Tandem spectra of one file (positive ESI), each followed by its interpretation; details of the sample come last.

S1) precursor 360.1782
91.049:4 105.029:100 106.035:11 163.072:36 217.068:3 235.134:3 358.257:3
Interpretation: Tentative composition C20H26NO5+. This ion alone may not settle the call. Some main peaks are unassigned, so the spectrum may be mixed. tR 469 s.

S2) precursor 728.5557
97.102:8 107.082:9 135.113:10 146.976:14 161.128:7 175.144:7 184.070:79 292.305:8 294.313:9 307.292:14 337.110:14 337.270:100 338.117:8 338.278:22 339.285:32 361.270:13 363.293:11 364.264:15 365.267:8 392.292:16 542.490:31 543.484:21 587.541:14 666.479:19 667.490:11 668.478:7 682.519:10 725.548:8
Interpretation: Ion formula C41H79NO7P+; adduct and structure open. tR 488 s.

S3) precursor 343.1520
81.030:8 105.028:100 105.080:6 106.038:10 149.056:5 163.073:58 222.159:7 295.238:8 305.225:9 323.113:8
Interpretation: Ion formula C20H23O5+; adduct and structure open. A better scan would help confirm this. Some main peaks are unassigned, so the spectrum may be mixed. tR 492 s.

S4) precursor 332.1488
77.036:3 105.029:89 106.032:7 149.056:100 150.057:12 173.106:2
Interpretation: Tentative composition C18H22NO5+. This ion alone may not settle the call. Some main peaks are unassigned, so the spectrum may be mixed. tR 495 s.

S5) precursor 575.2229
198.994:8 225.153:10 230.139:7 235.080:7[C9H15O7+] 261.109:41[C13H18NaO4+] 263.090:7[C14H15O5+] 263.124:5[C13H20NaO4+] 267.156:9[C13H24NaO4+] 307.022:9 337.058:9 337.103:64 338.110:6 339.105:17 365.135:100 365.903:7 366.134:16 389.902:7 394.849:6 414.401:6 507.958:6
Interpretation: Ion C31H36NaO9+, likely [M+Na]+ of C31H36O9; structure open. A better scan would help confirm this. Estimated probability 0.73. tR 497 s.

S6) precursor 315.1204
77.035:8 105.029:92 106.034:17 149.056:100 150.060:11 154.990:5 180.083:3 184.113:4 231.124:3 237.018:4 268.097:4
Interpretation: Ion formula C18H19O5+; adduct and structure open. A better scan would help confirm this. Some main peaks are unassigned, so the spectrum may be mixed. tR 499 s.

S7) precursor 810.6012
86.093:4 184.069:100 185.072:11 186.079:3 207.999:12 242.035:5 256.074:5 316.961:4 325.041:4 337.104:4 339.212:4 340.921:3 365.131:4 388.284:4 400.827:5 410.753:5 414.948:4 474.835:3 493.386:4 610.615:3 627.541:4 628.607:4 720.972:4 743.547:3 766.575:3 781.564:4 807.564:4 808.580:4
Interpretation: Tentative composition C46H85NO8P+. tR 503 s.

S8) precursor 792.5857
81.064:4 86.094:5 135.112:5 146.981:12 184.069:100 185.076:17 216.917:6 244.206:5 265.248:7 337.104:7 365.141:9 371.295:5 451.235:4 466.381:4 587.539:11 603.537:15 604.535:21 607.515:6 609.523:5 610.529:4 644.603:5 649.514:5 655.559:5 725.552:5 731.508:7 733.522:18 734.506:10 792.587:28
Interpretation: Tentative composition C46H83NO7P+. tR 512 s.

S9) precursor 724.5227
95.079:13 97.096:18 121.099:11 123.113:12 129.079:9 164.004:16 184.068:57 186.074:9 203.175:8 219.206:9 266.288:9 307.261:9 307.296:12[C19H40NaO+] 330.288:14 337.096:13 337.270:71[C19H38NaO3+] 339.292:40[C24H37N+•] 361.270:100[C21H38NaO3+] 362.274:28 364.262:23 420.299:11 423.385:8 542.481:31 543.502:14 583.510:10 666.475:28 667.485:16 668.525:9
Interpretation: Tentative composition C39H76NNaO7P+. Class: Glycerophospholipids. Estimated probability 0.74. tR 523 s.

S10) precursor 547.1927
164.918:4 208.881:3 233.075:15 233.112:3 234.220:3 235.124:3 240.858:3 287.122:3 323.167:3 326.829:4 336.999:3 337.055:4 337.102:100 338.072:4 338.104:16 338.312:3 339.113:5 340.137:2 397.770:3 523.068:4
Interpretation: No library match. Formula candidates: C23H35N2O11S+ (score 0.11, explains 70%). tR 525 s.

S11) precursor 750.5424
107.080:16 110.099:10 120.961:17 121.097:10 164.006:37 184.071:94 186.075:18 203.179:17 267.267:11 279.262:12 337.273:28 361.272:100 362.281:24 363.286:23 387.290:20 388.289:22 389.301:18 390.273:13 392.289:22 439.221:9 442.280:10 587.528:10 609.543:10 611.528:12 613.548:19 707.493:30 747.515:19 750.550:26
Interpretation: Tentative composition C43H77NO7P+. tR 542 s.

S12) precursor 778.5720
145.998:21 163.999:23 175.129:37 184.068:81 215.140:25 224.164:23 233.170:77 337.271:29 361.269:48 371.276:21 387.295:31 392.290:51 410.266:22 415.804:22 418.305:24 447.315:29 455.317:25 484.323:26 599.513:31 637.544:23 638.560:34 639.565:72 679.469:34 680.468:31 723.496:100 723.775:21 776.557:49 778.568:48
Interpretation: Tentative composition C45H81NO7P+. A better scan would help confirm this. tR 551 s.

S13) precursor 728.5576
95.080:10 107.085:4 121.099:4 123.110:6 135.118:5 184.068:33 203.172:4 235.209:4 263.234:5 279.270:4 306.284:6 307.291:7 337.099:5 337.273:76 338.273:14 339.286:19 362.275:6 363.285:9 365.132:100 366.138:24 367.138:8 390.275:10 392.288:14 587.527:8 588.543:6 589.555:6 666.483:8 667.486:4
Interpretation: Tentative composition C41H79NO7P+. tR 553 s.

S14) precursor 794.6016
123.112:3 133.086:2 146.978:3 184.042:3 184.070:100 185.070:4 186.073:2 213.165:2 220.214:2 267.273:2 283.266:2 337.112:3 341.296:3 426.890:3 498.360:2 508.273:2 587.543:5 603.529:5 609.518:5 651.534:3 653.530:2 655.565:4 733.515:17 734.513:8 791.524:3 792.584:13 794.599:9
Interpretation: Tentative composition C46H85NO7P+. A better scan would help confirm this. tR 553 s.

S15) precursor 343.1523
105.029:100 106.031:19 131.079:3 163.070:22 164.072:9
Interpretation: Ion formula C20H23O5+; adduct and structure open. Some main peaks are unassigned, so the spectrum may be mixed. tR 555 s.

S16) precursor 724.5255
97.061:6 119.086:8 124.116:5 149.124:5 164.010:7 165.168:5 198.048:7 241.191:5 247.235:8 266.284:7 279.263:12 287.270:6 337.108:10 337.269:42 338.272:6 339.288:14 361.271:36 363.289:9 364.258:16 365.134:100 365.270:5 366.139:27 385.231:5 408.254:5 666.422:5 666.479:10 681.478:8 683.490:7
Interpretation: Tentative composition C39H76NNaO7P+. This ion alone may not settle the call. tR 556 s.

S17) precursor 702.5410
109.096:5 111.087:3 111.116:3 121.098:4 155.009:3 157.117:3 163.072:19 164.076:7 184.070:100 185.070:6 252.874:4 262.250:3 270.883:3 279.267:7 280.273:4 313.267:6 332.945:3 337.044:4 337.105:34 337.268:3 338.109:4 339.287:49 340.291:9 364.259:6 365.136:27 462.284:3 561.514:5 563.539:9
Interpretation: Tentative composition C39H77NO7P+. tR 558 s.

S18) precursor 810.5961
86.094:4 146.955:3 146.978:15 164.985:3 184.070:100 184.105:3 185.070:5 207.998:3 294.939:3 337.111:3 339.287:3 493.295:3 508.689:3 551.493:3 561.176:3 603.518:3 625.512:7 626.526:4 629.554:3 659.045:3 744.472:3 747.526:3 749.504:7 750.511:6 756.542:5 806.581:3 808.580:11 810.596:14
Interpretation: Ion formula C46H85NO8P+; adduct and structure open. A better scan would help confirm this. tR 564 s.

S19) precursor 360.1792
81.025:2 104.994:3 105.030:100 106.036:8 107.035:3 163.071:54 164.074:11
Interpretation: Tentative composition C20H26NO5+. This ion alone may not settle the call. Some main peaks are unassigned, so the spectrum may be mixed. tR 567 s.

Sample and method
Mass spectrometer: maXis
Study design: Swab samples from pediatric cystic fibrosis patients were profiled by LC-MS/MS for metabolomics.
Method: maXis LC-MS/MS
Run type: pooled QC
Dataset: Pediatric CF samples
Repository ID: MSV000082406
